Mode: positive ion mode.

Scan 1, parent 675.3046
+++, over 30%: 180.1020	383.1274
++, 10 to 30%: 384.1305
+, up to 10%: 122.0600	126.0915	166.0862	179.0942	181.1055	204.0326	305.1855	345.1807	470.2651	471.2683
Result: Best ion formula, uncertain: C34H44N4NaO9+. Another ion of the same compound would help confirm this. It comes off at 202 s.
Peak assignments: 180.1020: C10H14NO2+

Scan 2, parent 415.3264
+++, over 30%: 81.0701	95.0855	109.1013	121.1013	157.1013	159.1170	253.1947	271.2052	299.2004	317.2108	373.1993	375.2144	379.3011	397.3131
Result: By mass alone: 159.1170 C12H15+, 157.1013 C12H13+, 121.1013 C9H13+, 109.1013 C8H13+, 95.0855 C7H11+, 81.0701 C6H9+. It comes off at 201 s.

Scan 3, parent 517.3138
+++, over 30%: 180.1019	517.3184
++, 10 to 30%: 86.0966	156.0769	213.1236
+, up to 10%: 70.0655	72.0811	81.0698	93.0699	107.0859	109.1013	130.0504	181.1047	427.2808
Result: By mass alone: 130.0504 C5H8NO3+, 109.1013 C8H13+, 107.0859 C8H11+, 93.0699 C7H9+, 86.0966 C5H12N+, 81.0698 C6H9+, 72.0811 C4H10N+, 70.0655 C4H8N+. Possible markers: 86.0966 (leucine or isoleucine immonium). It comes off at 201 s.

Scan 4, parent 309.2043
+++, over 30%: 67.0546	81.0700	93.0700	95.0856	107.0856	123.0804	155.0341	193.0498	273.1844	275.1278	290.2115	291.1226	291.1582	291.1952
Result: Best ion formula, uncertain: C18H29O4+. It comes off at 199 s.
Peak assignments: 67.0546: C5H7+; 81.0700: C6H9+; 93.0700: C7H9+; 95.0856: C7H11+; 107.0856: C8H11+; 123.0804: C8H11O+; 155.0341: C7H7O4+; 273.1844: C18H25O2+ (2 H2O lost); 291.1952: C18H27O3+ (H2O lost)

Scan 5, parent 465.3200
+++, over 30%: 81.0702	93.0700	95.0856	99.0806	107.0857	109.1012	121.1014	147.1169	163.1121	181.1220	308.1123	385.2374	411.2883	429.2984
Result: [M+H]+ of C27H44O6; a weak lead is Ecdysone, CC(C(O)CCC(C)(C)O)C1CCC2(O)C3=CC(=O)C4CC(O)C(O)CC4(C)C3CCC12C or something close to it. It comes off at 199 s.
Peak assignments: 81.0702: C6H9+; 93.0700: C7H9+; 95.0856: C7H11+; 99.0806: C6H11O+; 107.0857: C8H11+; 109.1012: C8H13+; 121.1014: C9H13+; 147.1169: C11H15+; 163.1121: C11H15O+; 181.1220: C11H17O2+; 385.2374: C24H33O4+ (C3H12O2 lost); 411.2883: C27H39O3+ (3 H2O lost); 429.2984: C27H41O4+ (2 H2O lost)
Structure candidates for C27H44O6 [M+H]+, most likely first: Ecdysone, CC(C(O)CCC(C)(C)O)C1CCC2(O)C3=CC(=O)C4CC(O)C(O)CC4(C)C3CCC12C 0.22; CC(C)(O)CCC(O)C(C)(O)C1CCC2C3=CC(=O)C4CC(O)C(O)CC4(C)C3CCC21C 0.10; 2-Deoxy-20-hydroxyecdysone, CC(C)(O)CCC(O)C(C)(O)C1CCC2(O)C3=CC(=O)C4CC(O)CCC4(C)C3CCC12C 0.04; none of these 0.64

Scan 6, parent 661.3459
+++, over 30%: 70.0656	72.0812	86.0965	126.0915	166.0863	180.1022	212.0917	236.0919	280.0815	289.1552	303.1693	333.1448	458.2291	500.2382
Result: Best ion formula, uncertain: C33H49N4O10+. This scan alone may not settle the call. It comes off at 199 s.
Peak assignments: 70.0656: C4H8N+; 72.0812: C4H10N+; 86.0965: C5H12N+; 126.0915: C7H12NO+; 166.0863: C9H12NO2+; 180.1022: C10H14NO2+; 212.0917: C10H14NO4+; 236.0919: C12H14NO4+; 280.0815: C13H14NO6+; 289.1552: C16H21N2O3+; 303.1693: C17H23N2O3+; 333.1448: C17H21N2O5+; 458.2291: C24H32N3O6+; 500.2382: C26H34N3O7+

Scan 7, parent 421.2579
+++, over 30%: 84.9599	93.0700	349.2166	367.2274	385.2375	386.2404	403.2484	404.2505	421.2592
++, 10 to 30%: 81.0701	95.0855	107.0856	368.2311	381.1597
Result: Likely formula C24H36O6 ([M+H]+, ion C24H37O6+). It comes off at 198 s.
Peak assignments: 81.0701: C6H9+; 93.0700: C7H9+; 95.0855: C7H11+; 107.0856: C8H11+; 349.2166: C24H29O2+ (H8O4 lost); 367.2274: C24H31O3+ (3 H2O lost); 385.2375: C24H33O4+ (2 H2O lost); 403.2484: C24H35O5+ (H2O lost); 421.2592: C24H37O6+ precursor

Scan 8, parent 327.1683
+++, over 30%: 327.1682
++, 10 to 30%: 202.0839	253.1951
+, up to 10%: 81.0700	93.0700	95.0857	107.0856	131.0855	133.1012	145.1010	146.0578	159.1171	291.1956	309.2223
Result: By mass alone: 159.1171 C12H15+, 145.1010 C11H13+, 133.1012 C10H13+, 131.0855 C10H11+, 107.0856 C8H11+, 95.0857 C7H11+, 93.0700 C7H9+, 81.0700 C6H9+. It comes off at 202 s.

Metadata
Source: Rattus norvegicus
Acquired on: Q Exactive
Study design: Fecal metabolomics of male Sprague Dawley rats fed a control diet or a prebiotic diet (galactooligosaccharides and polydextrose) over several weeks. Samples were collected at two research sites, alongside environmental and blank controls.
Material: feces
Dataset: ONR RatStudy
Keywords: Sleep Deprivation
